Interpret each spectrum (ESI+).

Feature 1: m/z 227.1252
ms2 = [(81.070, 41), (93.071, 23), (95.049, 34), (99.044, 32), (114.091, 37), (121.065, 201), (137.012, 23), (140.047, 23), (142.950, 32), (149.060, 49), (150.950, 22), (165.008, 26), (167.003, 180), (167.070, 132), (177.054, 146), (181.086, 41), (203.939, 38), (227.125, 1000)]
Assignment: No annotation. Eluted at 90 s.

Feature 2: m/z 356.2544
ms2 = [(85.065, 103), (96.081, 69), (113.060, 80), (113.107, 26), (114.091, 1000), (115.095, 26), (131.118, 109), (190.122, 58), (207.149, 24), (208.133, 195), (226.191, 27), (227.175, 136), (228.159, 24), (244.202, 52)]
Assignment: Small ions: 131.118 C6H15N2O+, 114.091 C6H12NO+, 113.060 C6H9O2+, 96.081 C6H10N+, 85.065 C5H9O+. Eluted at 97 s.

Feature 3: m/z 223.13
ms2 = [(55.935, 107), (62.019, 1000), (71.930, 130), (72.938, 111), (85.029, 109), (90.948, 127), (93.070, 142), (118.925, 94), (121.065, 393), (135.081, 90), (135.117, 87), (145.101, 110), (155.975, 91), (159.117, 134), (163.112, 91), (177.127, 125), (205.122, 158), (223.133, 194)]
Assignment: Small ions: 85.029 C4H5O2+. Eluted at 96 s.

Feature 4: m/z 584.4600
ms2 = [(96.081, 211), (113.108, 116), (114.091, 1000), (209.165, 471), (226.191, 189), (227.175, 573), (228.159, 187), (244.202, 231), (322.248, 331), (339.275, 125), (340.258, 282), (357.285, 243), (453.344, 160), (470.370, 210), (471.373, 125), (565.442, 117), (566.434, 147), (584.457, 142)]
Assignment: Tentative composition C30H59N6O5+. What was isolated is the M+1 isotope of that ion. (p = 0.59). Eluted at 98 s.

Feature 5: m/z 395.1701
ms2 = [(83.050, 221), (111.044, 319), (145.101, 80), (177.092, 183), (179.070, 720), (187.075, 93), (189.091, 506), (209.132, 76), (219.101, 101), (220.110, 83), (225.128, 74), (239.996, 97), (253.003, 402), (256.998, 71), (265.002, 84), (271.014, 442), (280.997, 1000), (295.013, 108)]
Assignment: Small ions: 111.044 C6H7O2+, 83.050 C5H7O+. Eluted at 91 s.

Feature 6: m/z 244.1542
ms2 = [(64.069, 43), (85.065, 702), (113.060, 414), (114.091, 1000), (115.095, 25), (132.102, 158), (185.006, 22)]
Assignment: Small ions: 132.102 C6H14NO2+, 114.091 C6H12NO+, 113.060 C6H9O2+, 85.065 C5H9O+. Eluted at 99 s.

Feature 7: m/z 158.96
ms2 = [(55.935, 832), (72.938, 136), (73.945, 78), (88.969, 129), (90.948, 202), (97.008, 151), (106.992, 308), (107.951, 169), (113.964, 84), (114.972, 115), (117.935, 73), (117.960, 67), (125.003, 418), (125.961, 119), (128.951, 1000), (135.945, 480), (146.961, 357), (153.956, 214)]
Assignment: Reads as inorganic or metal-containing ion. (p = 0.80). Eluted at 96 s.

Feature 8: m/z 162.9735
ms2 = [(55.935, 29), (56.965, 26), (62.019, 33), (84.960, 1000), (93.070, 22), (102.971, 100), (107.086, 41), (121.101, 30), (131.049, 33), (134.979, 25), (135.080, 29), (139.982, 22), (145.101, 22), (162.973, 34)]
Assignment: Reads as inorganic or metal-containing ion. (p = 0.80). Eluted at 97 s.

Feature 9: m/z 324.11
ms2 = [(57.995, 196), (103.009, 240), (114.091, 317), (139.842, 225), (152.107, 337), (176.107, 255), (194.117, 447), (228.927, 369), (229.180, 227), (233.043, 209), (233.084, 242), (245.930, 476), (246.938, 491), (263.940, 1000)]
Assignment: Small ions: 152.107 C9H14NO+, 114.091 C6H12NO+. Eluted at 91 s.

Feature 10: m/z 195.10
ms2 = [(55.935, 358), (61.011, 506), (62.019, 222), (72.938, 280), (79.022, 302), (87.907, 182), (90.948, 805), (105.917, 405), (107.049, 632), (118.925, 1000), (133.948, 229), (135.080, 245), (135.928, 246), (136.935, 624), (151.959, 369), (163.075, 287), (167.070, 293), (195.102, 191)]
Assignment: Small ions: 135.080 C9H11O+, 107.049 C7H7O+. Eluted at 97 s.

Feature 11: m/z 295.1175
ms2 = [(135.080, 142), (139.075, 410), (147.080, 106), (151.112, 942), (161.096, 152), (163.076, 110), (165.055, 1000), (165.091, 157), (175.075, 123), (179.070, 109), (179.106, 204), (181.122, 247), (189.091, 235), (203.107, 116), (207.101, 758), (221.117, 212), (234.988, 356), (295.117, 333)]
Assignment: Small ions: 151.112 C10H15O+, 135.080 C9H11O+. Eluted at 88 s.

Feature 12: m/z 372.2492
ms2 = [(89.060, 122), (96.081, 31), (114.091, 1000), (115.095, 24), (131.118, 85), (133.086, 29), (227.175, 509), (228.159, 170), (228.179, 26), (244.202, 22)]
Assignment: Small ions: 131.118 C6H15N2O+, 114.091 C6H12NO+, 89.060 C4H9O2+. Eluted at 94 s.

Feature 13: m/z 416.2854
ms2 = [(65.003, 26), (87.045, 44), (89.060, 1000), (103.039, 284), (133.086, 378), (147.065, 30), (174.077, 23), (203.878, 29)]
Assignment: Small ions: 103.039 C4H7O3+, 89.060 C4H9O2+. Eluted at 96 s.

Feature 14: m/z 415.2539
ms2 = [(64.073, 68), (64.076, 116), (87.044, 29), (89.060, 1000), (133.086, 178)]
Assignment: Small ions: 89.060 C4H9O2+. Eluted at 102 s.

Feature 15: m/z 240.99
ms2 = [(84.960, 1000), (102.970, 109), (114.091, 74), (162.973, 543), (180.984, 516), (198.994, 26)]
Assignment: Reads as inorganic or metal-containing ion. (p = 0.80). Eluted at 90 s.

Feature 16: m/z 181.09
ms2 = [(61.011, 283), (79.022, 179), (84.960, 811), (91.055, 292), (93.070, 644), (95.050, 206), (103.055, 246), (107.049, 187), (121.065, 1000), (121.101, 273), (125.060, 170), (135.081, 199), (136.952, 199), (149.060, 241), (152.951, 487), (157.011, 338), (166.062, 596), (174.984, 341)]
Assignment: Unassigned. Eluted at 97 s.

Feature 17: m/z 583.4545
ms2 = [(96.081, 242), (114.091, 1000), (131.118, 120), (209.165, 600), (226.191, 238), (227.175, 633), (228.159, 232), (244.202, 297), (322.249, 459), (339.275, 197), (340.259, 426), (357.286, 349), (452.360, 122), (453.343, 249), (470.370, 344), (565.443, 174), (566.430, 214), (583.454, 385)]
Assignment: Small ions: 131.118 C6H15N2O+, 114.091 C6H12NO+, 96.081 C6H10N+. Eluted at 98 s.

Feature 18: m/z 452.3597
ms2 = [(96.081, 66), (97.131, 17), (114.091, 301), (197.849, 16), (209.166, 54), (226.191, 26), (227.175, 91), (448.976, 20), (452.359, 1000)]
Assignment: Small ions: 114.091 C6H12NO+, 96.081 C6H10N+. Eluted at 104 s.

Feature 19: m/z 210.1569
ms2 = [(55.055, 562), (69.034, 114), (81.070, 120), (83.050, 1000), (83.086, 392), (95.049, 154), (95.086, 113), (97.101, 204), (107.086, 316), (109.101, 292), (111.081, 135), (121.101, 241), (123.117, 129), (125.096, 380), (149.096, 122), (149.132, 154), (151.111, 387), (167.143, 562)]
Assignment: Likely formula C13H20O2 ([M+H]+, ion C13H21O2+). What was isolated is the M+1 isotope of that ion. (p = 0.76). Eluted at 100 s.

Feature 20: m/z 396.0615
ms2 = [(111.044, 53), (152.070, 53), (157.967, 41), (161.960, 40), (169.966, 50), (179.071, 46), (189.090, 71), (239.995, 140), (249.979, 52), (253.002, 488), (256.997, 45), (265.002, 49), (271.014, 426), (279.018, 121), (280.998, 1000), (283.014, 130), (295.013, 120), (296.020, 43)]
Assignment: Likely iron adduct ion: FeC15H20N2O7+. (p = 0.51). Eluted at 92 s.

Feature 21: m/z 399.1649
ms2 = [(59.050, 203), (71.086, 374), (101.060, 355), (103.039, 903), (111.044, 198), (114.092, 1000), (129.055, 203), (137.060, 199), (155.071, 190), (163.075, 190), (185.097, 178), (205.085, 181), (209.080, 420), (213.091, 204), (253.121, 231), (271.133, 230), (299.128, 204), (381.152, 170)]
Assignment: Small ions: 155.071 C8H11O3+, 137.060 C8H9O2+, 129.055 C6H9O3+, 114.092 C6H12NO+, 111.044 C6H7O2+, 103.039 C4H7O3+, 101.060 C5H9O2+, 71.086 C5H11+. Eluted at 98 s.

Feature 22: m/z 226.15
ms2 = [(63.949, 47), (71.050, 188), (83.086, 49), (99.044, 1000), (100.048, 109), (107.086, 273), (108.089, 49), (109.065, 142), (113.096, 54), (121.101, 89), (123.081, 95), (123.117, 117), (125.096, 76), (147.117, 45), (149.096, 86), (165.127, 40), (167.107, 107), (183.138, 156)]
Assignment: Unassigned. Eluted at 102 s.

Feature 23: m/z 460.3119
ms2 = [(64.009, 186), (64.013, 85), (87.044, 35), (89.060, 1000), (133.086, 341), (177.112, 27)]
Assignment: Small ions: 89.060 C4H9O2+. Eluted at 102 s.

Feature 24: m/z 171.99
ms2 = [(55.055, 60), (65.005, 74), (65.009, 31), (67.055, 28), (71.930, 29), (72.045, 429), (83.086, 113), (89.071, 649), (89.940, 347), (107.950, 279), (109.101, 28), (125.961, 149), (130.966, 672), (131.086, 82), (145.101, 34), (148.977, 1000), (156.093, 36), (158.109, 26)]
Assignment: Reads as inorganic or metal-containing ion. (p = 0.80). Eluted at 104 s.

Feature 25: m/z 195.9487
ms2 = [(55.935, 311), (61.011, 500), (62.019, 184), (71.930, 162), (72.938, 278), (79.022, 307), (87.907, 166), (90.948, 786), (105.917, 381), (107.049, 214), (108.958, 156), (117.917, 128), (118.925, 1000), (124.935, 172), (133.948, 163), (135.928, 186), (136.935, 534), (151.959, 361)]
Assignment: Reads as inorganic or metal-containing ion. (p = 0.80). Eluted at 98 s.

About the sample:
Organism or sample type: Euphorbiaceae
Acquired on: Q-Exactive Plus
Preparation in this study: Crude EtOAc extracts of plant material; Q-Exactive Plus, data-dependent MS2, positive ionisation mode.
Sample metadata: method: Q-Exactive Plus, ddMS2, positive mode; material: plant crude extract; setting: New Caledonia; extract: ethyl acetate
Project: New Caledonian Euphorbiaceae part1
Accession: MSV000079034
